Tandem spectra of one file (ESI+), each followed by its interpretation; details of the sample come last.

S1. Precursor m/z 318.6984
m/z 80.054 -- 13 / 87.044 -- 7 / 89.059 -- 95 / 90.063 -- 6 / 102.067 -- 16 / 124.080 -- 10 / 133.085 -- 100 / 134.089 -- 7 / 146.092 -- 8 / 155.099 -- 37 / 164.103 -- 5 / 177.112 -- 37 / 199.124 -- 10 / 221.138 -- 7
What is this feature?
By mass alone: 89.059 C4H9O2+, 87.044 C4H7O2+. Observed at 3.2 min.

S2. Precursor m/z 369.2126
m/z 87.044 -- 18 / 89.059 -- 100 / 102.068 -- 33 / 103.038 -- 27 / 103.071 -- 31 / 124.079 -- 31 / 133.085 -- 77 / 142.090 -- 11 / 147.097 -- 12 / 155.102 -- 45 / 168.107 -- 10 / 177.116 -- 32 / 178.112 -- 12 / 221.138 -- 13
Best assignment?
By mass alone: 89.059 C4H9O2+, 87.044 C4H7O2+. Observed at 3.4 min.

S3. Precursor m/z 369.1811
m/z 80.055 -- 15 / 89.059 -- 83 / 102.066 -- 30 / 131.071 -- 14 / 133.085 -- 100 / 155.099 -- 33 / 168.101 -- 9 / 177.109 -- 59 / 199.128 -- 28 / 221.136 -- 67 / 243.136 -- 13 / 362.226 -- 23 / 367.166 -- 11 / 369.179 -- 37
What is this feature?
Ion formula probably C21H25N2O4+. This scan alone may not settle the call. Observed at 3.3 min.

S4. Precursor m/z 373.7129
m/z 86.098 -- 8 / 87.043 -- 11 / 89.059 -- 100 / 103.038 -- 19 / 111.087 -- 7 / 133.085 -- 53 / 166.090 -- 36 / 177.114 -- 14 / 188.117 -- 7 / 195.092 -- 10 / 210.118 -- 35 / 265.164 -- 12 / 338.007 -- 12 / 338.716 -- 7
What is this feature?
By mass alone: 103.038 C4H7O3+, 89.059 C4H9O2+, 87.043 C4H7O2+. Observed at 3.4 min.

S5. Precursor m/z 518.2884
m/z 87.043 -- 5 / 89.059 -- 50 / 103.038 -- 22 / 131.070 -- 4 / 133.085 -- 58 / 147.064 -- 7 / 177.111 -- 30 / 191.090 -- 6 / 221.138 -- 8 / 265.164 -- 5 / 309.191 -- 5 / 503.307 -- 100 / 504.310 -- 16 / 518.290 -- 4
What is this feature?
By mass alone: 103.038 C4H7O3+, 89.059 C4H9O2+, 87.043 C4H7O2+. Observed at 3.0 min.

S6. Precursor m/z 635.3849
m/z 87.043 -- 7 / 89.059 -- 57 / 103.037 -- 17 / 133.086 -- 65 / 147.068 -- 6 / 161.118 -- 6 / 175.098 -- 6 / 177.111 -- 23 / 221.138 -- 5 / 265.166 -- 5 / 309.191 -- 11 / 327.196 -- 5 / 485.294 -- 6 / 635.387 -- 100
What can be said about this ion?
[M+H]+ of C28H58O15; best candidate, uncertain: HO-PEG14-OH, OCCOCCOCCOCCOCCOCCOCCOCCOCCOCCOCCOCCOCCOCCO. (p = 0.57). Observed at 3.3 min.
Possible structures for C28H58O15 [M+H]+ (probability): 57% HO-PEG14-OH, OCCOCCOCCOCCOCCOCCOCCOCCOCCOCCOCCOCCOCCOCCO; 43% other
Peak formulas, by exact mass: 89.059 C4H9O2+; 133.086 C6H13O3+; 161.118 C8H17O3+; 177.111 C8H17O4+; 221.138 C10H21O5+; 309.191 C14H29O7+; 327.196 C21H27O3+; 485.294 C22H45O11+ (C6H14O4 lost); 635.387 precursor

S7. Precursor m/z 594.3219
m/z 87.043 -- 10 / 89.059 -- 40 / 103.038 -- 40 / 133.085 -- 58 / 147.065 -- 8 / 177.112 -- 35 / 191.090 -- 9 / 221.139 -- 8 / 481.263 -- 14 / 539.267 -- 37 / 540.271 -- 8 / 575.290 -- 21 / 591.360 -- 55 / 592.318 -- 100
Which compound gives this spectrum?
By mass alone: 103.038 C4H7O3+, 89.059 C4H9O2+, 87.043 C4H7O2+. Observed at 3.1 min.

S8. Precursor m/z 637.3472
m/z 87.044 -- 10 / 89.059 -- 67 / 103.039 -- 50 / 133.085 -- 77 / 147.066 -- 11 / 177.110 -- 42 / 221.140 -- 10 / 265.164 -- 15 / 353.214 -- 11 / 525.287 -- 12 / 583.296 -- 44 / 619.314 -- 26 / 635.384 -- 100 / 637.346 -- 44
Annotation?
By mass alone: 103.039 C4H7O3+, 89.059 C4H9O2+, 87.044 C4H7O2+. Observed at 3.2 min.

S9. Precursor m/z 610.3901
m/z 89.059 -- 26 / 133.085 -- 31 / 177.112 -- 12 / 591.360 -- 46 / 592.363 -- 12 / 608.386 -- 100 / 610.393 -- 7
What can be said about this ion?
Likely HO-PEG13-OH, OCCOCCOCCOCCOCCOCCOCCOCCOCCOCCOCCOCCOCCO (C26H54O14, [M+NH4]+). The selected precursor is its M+2 isotope peak. (p = 0.76). Observed at 3.2 min.

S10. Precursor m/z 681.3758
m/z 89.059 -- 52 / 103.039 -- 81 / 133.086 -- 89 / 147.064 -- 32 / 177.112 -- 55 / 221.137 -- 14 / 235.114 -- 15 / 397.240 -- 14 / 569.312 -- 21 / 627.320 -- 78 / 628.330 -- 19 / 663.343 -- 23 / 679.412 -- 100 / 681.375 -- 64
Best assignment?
By mass alone: 103.039 C4H7O3+, 89.059 C4H9O2+. Observed at 3.3 min.

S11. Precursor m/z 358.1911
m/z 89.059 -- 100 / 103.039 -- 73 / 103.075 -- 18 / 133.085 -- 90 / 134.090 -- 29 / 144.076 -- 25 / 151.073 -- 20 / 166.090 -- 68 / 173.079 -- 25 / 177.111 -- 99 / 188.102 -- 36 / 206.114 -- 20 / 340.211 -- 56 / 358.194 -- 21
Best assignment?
Ion formula probably C20H25FN3O2+. Possibly formed in the source. Observed at 3.3 min.

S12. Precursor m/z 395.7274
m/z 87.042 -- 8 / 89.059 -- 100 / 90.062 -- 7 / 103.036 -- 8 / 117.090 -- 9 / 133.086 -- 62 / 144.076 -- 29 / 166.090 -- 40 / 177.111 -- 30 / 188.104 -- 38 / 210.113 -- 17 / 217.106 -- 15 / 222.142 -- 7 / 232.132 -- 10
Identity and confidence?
By mass alone: 144.076 C5H10N3O2+, 89.059 C4H9O2+. Observed at 3.4 min.

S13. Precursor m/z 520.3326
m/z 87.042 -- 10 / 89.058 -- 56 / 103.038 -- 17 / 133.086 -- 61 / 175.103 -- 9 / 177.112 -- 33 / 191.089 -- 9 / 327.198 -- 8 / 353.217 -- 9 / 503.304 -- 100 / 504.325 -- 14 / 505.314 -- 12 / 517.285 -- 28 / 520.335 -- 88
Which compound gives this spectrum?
Likely undecaethylene glycol, OCCOCCOCCOCCOCCOCCOCCOCCOCCOCCOCCO (C22H46O12, [M+NH4]+). Likely class: Organooxygen compounds. (p = 0.83). Observed at 3.1 min.
Possible structures for C22H46O12 [M+NH4]+ (probability): 83% undecaethylene glycol, OCCOCCOCCOCCOCCOCCOCCOCCOCCOCCOCCO; 17% other
Peak formulas, by exact mass: 133.086 C6H13O3+; 177.112 C8H17O4+; 503.304 C22H47O12+ (NH3 lost); 520.335 precursor

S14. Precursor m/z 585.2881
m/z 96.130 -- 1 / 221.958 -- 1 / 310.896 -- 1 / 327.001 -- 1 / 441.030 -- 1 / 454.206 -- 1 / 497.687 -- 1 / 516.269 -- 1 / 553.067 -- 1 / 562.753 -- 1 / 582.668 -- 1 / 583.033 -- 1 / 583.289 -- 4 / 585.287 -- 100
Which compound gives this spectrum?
Ion formula probably C24H50KO13+. This scan alone may not settle the call. Observed at 3.1 min.

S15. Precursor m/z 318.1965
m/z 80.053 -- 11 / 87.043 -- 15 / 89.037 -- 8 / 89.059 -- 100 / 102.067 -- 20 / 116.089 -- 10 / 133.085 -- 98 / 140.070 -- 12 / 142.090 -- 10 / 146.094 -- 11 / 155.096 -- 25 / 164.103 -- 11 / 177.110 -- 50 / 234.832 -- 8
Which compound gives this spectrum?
By mass alone: 89.059 C4H9O2+, 87.043 C4H7O2+. Observed at 3.3 min.

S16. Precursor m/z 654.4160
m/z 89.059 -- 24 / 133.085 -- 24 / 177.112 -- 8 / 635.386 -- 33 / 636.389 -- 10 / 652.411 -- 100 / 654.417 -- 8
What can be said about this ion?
[M+NH4]+ of C28H58O15; best candidate, uncertain: HO-PEG14-OH, OCCOCCOCCOCCOCCOCCOCCOCCOCCOCCOCCOCCOCCOCCO. Likely class: Organooxygen compounds. The selected precursor is its M+2 isotope peak. (p = 0.70). Observed at 3.2 min.

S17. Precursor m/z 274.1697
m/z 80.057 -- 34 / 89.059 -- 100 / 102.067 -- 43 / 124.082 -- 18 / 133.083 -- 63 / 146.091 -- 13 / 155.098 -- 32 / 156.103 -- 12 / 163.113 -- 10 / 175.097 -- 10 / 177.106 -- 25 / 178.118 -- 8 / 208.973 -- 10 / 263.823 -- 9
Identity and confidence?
Unknown. Observed at 3.1 min.

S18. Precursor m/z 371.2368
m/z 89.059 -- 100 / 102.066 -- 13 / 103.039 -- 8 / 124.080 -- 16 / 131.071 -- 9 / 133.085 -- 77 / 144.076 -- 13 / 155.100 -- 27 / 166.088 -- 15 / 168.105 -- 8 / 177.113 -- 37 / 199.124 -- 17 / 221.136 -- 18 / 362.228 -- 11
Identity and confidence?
By mass alone: 144.076 C5H10N3O2+, 131.071 C6H11O3+, 103.039 C4H7O3+, 102.066 C3H8N3O+, 89.059 C4H9O2+. Observed at 3.4 min.

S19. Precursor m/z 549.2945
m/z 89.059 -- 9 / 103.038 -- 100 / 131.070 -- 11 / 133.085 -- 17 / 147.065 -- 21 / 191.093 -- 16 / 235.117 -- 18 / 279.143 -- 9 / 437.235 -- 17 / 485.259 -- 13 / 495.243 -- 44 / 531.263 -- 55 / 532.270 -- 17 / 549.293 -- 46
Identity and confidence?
By mass alone: 103.038 C4H7O3+, 89.059 C4H9O2+. Observed at 3.1 min.

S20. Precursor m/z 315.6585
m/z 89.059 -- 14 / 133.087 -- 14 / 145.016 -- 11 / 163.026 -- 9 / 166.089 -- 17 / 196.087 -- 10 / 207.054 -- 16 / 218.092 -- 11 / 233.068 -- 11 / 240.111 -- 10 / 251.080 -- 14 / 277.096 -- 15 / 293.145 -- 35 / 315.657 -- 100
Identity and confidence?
By mass alone: 89.059 C4H9O2+. Observed at 3.2 min.

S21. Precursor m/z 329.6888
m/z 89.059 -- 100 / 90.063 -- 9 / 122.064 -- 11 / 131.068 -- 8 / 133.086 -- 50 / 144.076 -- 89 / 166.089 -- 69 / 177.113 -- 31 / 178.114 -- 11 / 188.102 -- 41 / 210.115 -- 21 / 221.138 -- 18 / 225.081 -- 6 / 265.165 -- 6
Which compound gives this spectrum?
By mass alone: 89.059 C4H9O2+. Observed at 3.2 min.

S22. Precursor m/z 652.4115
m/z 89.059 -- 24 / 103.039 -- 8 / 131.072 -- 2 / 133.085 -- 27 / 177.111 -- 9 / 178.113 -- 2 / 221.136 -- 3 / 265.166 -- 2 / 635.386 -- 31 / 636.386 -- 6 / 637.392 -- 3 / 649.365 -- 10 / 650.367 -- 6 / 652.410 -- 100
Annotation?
Likely HO-PEG14-OH, OCCOCCOCCOCCOCCOCCOCCOCCOCCOCCOCCOCCOCCOCCO (C28H58O15, [M+NH4]+). (p = 0.83). Observed at 3.3 min.
Possible structures for C28H58O15 [M+NH4]+ (probability): 83% HO-PEG14-OH, OCCOCCOCCOCCOCCOCCOCCOCCOCCOCCOCCOCCOCCOCCO; 17% other
Peak formulas, by exact mass: 89.059 C4H9O2+; 103.039 C4H7O3+; 133.085 C6H13O3+; 177.111 C8H17O4+; 635.386 C28H59O15+ (NH3 lost); 652.410 precursor

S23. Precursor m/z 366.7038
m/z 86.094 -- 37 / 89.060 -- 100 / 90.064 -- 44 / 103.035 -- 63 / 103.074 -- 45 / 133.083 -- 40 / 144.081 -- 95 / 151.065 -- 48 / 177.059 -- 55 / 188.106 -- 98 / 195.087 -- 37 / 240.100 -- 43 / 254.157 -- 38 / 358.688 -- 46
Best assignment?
By mass alone: 144.081 C10H10N+, 89.060 C4H9O2+. Observed at 3.3 min.

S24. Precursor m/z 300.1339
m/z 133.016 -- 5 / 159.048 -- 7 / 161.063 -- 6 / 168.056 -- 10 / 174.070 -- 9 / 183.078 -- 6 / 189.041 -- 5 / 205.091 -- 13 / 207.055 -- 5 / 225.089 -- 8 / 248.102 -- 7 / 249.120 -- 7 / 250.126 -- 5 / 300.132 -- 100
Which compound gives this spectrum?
Ion formula probably C16H18N3O3+. This scan alone may not settle the call. Observed at 3.1 min.

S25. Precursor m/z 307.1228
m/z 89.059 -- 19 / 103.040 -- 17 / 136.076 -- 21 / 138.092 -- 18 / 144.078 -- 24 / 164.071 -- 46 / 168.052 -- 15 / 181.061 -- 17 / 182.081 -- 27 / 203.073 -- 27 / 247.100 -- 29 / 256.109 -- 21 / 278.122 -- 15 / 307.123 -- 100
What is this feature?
By mass alone: 138.092 C8H12NO+, 103.040 C4H7O3+, 89.059 C4H9O2+. Observed at 3.1 min.

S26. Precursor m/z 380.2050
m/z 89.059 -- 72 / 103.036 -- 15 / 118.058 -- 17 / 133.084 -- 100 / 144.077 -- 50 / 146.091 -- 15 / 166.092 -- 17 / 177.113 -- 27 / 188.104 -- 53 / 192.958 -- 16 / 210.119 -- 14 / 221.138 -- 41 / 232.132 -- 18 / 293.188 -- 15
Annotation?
By mass alone: 89.059 C4H9O2+. Observed at 3.4 min.

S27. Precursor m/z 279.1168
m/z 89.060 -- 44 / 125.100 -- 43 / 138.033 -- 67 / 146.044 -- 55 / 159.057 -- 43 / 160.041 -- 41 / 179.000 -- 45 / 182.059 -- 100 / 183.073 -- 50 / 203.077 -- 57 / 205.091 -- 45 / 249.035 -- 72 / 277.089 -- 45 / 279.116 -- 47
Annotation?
By mass alone: 89.060 C4H9O2+. Observed at 3.0 min.

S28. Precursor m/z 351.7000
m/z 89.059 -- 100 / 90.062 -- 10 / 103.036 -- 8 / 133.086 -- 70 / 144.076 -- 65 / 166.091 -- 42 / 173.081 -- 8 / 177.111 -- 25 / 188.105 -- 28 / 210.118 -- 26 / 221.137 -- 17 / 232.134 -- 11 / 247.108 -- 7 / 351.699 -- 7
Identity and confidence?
By mass alone: 133.086 C6H13O3+, 89.059 C4H9O2+. Observed at 3.3 min.

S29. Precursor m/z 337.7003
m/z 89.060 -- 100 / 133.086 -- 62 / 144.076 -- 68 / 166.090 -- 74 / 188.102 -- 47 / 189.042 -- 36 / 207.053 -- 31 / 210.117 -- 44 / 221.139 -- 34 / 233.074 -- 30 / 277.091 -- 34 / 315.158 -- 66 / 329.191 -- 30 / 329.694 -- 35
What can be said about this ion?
By mass alone: 89.060 C4H9O2+. Observed at 3.3 min.

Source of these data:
Species: Homo sapiens
MS platform: maXis
Study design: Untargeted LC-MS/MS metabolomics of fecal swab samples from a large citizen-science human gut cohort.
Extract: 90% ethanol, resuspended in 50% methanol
Material: feces
Clinical group: unhealthy (not otherwise specified)
Data set: AmericanGut3K dataset
MassIVE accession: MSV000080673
